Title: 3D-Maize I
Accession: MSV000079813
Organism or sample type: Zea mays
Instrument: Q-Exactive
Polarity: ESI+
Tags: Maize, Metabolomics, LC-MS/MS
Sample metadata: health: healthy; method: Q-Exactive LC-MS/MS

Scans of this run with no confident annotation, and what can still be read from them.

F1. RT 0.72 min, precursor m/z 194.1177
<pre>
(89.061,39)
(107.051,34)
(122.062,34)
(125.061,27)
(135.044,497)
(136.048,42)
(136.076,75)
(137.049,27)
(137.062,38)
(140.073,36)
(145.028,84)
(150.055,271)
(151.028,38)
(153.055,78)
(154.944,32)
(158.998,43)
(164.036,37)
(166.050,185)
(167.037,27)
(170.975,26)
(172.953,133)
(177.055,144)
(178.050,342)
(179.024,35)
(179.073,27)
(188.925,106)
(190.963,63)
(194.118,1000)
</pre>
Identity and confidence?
Ion formula C11H16NO2+; adduct and structure open.

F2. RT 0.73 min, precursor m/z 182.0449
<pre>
(81.034,24)
(86.097,20)
(90.948,16)
(108.045,14)
(109.029,10)
(113.964,230)
(119.049,31)
(123.044,62) C7H7O2+ loss of CHNO2
(125.000,13)
(131.974,138)
(136.039,781) C7H6NO2+ loss of CH2O2
(136.076,130)
(137.043,69)
(137.060,10)
(137.079,12)
(141.959,48)
(147.044,26)
(155.975,11)
(159.969,66)
(163.039,19)
(164.034,1000) C8H6NO3+ loss of H2O
(165.038,106)
(165.054,49)
(182.045,55) C8H8NO4+ (precursor)
</pre>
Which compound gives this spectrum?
[M+H]+ of C8H7NO4, probably DIBOA, O=C1C(O)Oc2ccccc2N1O.
Ranked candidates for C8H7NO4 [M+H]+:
DIBOA, O=C1C(O)Oc2ccccc2N1O (75%)
O=C1Nc2ccc(O)cc2OC1O (4%)
not listed (21%)

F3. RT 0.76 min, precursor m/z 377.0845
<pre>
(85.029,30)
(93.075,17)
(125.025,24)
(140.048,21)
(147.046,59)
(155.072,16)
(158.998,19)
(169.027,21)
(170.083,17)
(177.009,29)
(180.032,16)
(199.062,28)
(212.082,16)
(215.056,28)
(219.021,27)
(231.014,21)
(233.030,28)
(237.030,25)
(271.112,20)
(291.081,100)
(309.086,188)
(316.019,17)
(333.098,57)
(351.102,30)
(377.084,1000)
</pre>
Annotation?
Ion formula C16H18NaO9+; adduct and structure open. A better scan would help confirm this.

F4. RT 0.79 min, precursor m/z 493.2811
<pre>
(84.082,39)
(98.098,93)
(100.077,68)
(112.113,70) C7H14N+
(119.049,104) C8H7O+
(120.059,54)
(129.141,54)
(155.118,207) C8H15N2O+
(169.135,17)
(171.151,14)
(212.179,44)
(214.191,69) C11H24N3O+
(229.203,117) C11H25N4O+
(251.070,135) C16H11O3+
(253.088,13)
(265.086,353) C17H13O3+
(266.089,72)
(269.084,20)
(322.149,50)
(348.127,23)
(348.166,17)
(397.014,13)
(419.201,15)
(450.247,51)
(464.256,67) C27H34N3O4+ loss of CH3N
(465.261,34)
(476.264,50)
(493.281,1000) C28H37N4O4+ (precursor)
</pre>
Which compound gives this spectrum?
Tentatively O=C1C2c3cc(ccc3OC2c2ccc(O)cc2)C2CC(O)=NCCCN1CCCCNCCCN2 or a related isomer (C28H36N4O4, [M+H]+).
Ranked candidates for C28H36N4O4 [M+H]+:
O=C1C2c3cc(ccc3OC2c2ccc(O)cc2)C2CC(O)=NCCCN1CCCCNCCCN2 (35%)
O=C1CC2NCCCNCCCCN(CCCN1)C(=O)C=Cc1ccc(O)c(c1)Oc1ccc2cc1 (12%)
O=C1CC2NCCCNCCCCN(CCCN1)C(=O)C1c3c(cccc32)OC1c1ccc(O)cc1 (11%)
O=C1CC2NCCCCNCCCN(CCCN1)C(=O)C1c3cc2ccc3OC1c1ccc(O)cc1 (6%)
not listed (36%)

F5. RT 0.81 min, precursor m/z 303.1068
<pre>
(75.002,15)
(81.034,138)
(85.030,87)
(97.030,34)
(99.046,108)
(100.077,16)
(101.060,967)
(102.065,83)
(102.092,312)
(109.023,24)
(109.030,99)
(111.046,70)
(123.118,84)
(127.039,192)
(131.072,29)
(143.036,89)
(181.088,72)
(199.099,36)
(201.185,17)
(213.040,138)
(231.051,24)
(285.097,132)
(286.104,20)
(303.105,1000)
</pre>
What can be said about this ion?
Neutral losses: H2O to 285.097. Low-mass fragments fit 127.039 C6H7O3+, 102.092 C5H12NO+, 101.060 C5H9O2+, 81.034 C5H5O+.

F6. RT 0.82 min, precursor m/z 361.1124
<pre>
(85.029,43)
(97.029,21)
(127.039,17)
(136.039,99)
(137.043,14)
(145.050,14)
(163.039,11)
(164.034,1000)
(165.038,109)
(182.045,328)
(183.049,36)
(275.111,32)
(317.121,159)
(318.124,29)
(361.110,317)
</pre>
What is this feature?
Best ion formula, uncertain: C13H22NaO10+. A better scan would help confirm this. Some main peaks are unassigned, so the spectrum may be mixed.

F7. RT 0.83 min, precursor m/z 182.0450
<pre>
(81.034,20)
(90.948,14)
(108.045,17)
(109.029,11)
(111.044,11)
(113.964,223)
(119.050,14)
(123.044,26)
(131.974,118)
(136.039,782) C7H6NO2+ loss of CH2O2
(136.075,60)
(137.043,67)
(141.959,32)
(147.044,10)
(155.974,14)
(159.969,59)
(164.034,1000) C8H6NO3+ loss of H2O
(165.038,102)
(165.054,25)
(182.045,43) C8H8NO4+ (precursor)
</pre>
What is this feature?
[M+H]+ of C8H7NO4, probably DIBOA, O=C1C(O)Oc2ccccc2N1O.
Ranked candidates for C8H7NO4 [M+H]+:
DIBOA, O=C1C(O)Oc2ccccc2N1O (76%)
O=C1Nc2ccc(O)cc2OC1O (4%)
not listed (20%)

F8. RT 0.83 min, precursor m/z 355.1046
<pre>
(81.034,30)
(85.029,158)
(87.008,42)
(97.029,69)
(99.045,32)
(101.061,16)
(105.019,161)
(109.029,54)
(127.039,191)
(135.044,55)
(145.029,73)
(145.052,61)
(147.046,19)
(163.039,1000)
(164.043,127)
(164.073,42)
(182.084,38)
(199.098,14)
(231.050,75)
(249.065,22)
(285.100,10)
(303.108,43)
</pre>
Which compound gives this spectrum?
Low-mass fragments fit 127.039 C6H7O3+, 109.029 C6H5O2+, 105.019 C3H5O4+, 97.029 C5H5O2+, 85.029 C4H5O2+.

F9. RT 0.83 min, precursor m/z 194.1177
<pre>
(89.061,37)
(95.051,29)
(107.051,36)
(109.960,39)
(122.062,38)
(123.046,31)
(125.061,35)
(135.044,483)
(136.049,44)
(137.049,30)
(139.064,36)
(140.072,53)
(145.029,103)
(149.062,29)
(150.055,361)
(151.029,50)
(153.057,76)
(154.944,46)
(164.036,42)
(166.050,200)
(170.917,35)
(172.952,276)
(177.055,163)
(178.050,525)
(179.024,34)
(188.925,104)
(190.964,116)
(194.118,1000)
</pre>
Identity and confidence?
Ion formula C11H16NO2+; adduct and structure open.

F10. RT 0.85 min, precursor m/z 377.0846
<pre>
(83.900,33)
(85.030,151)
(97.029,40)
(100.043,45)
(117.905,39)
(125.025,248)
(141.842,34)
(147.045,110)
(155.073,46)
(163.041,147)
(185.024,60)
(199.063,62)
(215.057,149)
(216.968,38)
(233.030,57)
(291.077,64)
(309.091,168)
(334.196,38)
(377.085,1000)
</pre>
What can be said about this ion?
Ion formula C16H18NaO9+; adduct and structure open. A better scan would help confirm this.

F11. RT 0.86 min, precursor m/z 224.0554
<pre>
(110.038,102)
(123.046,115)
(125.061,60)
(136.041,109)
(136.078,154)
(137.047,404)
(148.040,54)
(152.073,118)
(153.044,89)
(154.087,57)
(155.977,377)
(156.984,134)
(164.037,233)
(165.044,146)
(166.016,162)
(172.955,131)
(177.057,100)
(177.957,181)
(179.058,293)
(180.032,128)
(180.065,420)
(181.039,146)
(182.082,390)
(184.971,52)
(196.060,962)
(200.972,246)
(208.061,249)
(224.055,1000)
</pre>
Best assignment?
Ion formula C10H10NO5+; adduct and structure open. A better scan would help confirm this.

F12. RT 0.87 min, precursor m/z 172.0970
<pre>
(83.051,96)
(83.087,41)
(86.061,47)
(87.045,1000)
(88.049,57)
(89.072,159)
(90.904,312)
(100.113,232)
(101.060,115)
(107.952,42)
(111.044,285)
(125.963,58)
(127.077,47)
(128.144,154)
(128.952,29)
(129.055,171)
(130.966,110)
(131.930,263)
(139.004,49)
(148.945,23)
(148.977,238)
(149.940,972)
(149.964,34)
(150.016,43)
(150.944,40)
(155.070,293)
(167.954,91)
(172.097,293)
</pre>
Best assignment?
Ion formula C8H14NO3+; adduct and structure open. A better scan would help confirm this.

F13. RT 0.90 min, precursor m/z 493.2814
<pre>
(84.082,19)
(98.097,87) C6H12N+
(100.077,46)
(112.114,63)
(119.051,66)
(120.058,67)
(129.140,27) C7H17N2+
(145.030,16)
(155.118,218) C8H15N2O+
(156.123,16)
(163.041,15)
(212.178,21)
(214.194,29)
(229.203,90) C11H25N4O+
(230.208,24)
(251.075,144)
(252.076,15)
(265.086,296) C17H13O3+
(266.092,53)
(322.148,27)
(348.165,17)
(397.014,29)
(419.203,29)
(450.245,48)
(464.262,63)
(476.262,63)
(477.264,16)
(493.281,1000) C28H37N4O4+ (precursor)
</pre>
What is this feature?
Tentatively O=C1C2c3cc(ccc3OC2c2ccc(O)cc2)C2CC(O)=NCCCN1CCCCNCCCN2 or a related isomer (C28H36N4O4, [M+H]+). Class: 2-arylbenzofuran flavonoids.
Ranked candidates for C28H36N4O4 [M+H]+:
O=C1C2c3cc(ccc3OC2c2ccc(O)cc2)C2CC(O)=NCCCN1CCCCNCCCN2 (35%)
O=C1CC2NCCCNCCCCN(CCCN1)C(=O)C=Cc1ccc(O)c(c1)Oc1ccc2cc1 (12%)
O=C1CC2NCCCNCCCCN(CCCN1)C(=O)C1c3c(cccc32)OC1c1ccc(O)cc1 (11%)
O=C1CC2NCCCCNCCCN(CCCN1)C(=O)C1c3cc2ccc3OC1c1ccc(O)cc1 (6%)
not listed (36%)

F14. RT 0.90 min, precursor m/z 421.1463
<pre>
(137.049,26)
(153.057,41)
(168.067,21)
(181.037,143) C8H7NO4+•
(196.060,526) C9H10NO4+
(197.067,40)
(224.055,1000) C10H10NO5+
(225.063,125) C10H11NO5+•
(242.066,158) C10H12NO6+
(309.118,19)
</pre>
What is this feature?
Likely COc1ccc2c(c1OC)OC(OC1OC(CO)C(O)C(O)C1O)C(=O)N2O or a close isomer (C16H21NO11, [M+NH4]+).
Ranked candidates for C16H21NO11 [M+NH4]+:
COc1ccc2c(c1OC)OC(OC1OC(CO)C(O)C(O)C1O)C(=O)N2O (72%)
not listed (28%)

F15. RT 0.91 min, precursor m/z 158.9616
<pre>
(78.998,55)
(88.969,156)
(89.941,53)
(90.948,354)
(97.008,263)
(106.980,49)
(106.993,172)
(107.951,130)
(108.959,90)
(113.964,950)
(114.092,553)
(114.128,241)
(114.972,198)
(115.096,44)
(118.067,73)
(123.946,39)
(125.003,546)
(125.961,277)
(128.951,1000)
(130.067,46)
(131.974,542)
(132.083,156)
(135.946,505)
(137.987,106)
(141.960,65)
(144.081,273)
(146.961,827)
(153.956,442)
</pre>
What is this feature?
Reads as inorganic or metal-containing ion.
